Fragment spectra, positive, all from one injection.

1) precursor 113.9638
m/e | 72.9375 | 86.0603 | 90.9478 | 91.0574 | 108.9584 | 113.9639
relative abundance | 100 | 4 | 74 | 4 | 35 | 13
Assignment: Likely iron adduct ion: FeC2H4NO+. Retention 5.1 min.

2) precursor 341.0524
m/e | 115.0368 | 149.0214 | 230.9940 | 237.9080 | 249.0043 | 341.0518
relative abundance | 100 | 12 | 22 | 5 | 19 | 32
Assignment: [M+Na]+ of C9H18O10S; probably O=S(=O)(O)CC1OC(OCC(O)CO)C(O)C(O)C1O or a near isomer. Retention 5.1 min.
Structure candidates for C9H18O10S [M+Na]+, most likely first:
  0.70 O=S(=O)(O)CC1OC(OCC(O)CO)C(O)C(O)C1O
  0.13 O=S(=O)(O)CC1OC(OC(CO)CO)C(O)C(O)C1O
  0.17 other
Peak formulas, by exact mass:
  341.0518: precursor
  249.0043: C6H10NaO7S+ (loss of C3H8O3)
  115.0368: C3H8NaO3+

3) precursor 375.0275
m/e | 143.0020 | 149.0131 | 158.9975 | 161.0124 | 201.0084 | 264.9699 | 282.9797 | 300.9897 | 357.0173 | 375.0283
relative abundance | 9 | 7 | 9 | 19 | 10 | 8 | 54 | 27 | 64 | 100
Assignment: Reads as metal adduct ion. A better scan would help confirm this. Retention 5.1 min.

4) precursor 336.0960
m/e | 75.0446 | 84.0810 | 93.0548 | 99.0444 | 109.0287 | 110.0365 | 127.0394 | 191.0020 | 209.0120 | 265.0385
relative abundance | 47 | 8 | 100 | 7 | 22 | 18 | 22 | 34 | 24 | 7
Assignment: Tentatively O=S(=O)(O)CC1OC(OCC(O)CO)C(O)C(O)C1O or a related isomer (C9H18O10S, [M+NH4]+). Likely class: Glycerolipids. Retention 5.2 min.
Structure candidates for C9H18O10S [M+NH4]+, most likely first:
  0.68 O=S(=O)(O)CC1OC(OCC(O)CO)C(O)C(O)C1O
  0.09 O=S(=O)(O)CC1OC(OC(CO)CO)C(O)C(O)C1O
  0.23 other
Peak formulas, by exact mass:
  265.0385: C9H13O7S+ (loss of H9NO3)
  209.0120: C6H9O6S+
  191.0020: C6H7O5S+
  127.0394: C6H7O3+
  110.0365: C6H6O2+•
  109.0287: C6H5O2+
  99.0444: C5H7O2+
  93.0548: C3H9O3+
  75.0446: C3H7O2+

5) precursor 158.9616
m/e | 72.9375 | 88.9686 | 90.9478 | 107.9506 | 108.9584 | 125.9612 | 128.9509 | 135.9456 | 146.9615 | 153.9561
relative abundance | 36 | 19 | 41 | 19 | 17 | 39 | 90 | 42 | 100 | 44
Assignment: Reads as inorganic or metal-containing ion. Retention 5.2 min.

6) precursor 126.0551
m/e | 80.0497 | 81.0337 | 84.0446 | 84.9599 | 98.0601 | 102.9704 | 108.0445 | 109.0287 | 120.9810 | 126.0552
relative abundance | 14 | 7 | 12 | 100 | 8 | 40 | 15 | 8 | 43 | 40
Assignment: C6H8NO2+; most likely C6H7NO2 as [M+H]+. No structure assigned. Some main peaks are unassigned, so the spectrum may be mixed. Retention 5.2 min.

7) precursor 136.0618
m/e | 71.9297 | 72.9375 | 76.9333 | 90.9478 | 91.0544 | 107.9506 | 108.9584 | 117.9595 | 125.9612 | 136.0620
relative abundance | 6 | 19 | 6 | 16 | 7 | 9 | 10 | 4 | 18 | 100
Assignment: Best ion formula, uncertain: C5H6N5+. Retention 5.2 min.

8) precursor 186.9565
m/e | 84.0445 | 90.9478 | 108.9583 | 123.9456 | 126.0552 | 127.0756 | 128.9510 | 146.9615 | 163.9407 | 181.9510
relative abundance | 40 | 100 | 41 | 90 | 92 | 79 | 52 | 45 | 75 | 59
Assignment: Reads as inorganic or metal-containing ion. Retention 5.2 min.

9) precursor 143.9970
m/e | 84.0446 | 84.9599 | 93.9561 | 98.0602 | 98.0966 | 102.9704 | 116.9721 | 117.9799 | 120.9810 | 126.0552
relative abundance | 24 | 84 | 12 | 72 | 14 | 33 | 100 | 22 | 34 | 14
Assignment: Reads as inorganic or metal-containing ion. A better scan would help confirm this. Retention 5.3 min.

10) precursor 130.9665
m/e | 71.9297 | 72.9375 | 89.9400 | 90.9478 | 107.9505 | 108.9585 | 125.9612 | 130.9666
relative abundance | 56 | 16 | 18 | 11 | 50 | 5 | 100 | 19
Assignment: Reads as inorganic or metal-containing ion. Retention 5.3 min.

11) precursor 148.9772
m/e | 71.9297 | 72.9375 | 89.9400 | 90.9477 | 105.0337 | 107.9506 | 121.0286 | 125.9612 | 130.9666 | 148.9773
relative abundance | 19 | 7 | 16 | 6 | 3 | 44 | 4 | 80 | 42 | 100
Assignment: Likely iron adduct ion: FeC2H7NO3+. Retention 5.3 min.

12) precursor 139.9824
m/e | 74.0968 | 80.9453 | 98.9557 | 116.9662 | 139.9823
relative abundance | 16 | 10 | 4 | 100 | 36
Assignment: Reads as inorganic or metal-containing ion. A better scan would help confirm this. Retention 5.3 min.

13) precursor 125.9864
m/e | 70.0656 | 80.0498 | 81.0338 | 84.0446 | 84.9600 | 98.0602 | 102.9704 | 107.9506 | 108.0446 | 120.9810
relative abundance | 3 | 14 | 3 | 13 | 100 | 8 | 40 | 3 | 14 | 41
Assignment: Likely calcium adduct ion: CaC3H4NO2+. Retention 5.4 min.

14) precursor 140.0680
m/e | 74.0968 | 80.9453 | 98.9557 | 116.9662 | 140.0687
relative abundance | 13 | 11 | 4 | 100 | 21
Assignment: Reads as inorganic or metal-containing ion. Retention 5.4 min.

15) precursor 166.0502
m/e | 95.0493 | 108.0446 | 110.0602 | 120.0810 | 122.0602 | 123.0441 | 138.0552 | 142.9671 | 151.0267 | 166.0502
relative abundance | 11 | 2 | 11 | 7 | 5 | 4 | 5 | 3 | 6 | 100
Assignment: C8H8NO3+; most likely C8H7NO3 as [M+H]+. No structure assigned. Retention 5.4 min.
Structure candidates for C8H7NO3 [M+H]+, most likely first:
  0.46 Coixol, COc1ccc2nc(O)oc2c1
  0.11 5-methoxy-3H-1,3-benzoxazol-2-one, COc1ccc2oc(=O)[nH]c2c1
  0.43 other
Peak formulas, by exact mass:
  166.0502: precursor
  151.0267: C7H5NO3+•
  138.0552: C7H8NO2+ (loss of CO)
  123.0441: C7H7O2+ (loss of HNCO)
  122.0602: C7H8NO+ (loss of CO2)
  110.0602: C6H8NO+ (loss of C2O2)
  108.0446: C6H6NO+ (loss of C2H2O2)
  95.0493: C6H7O+ (loss of C2HNO2)

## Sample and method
Acquired on: Q Exactive
Preparation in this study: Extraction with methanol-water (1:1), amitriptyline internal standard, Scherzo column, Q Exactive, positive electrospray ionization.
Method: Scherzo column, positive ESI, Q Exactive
Run type: pooled QC
Project: Tomato Endophyte Positive Mode
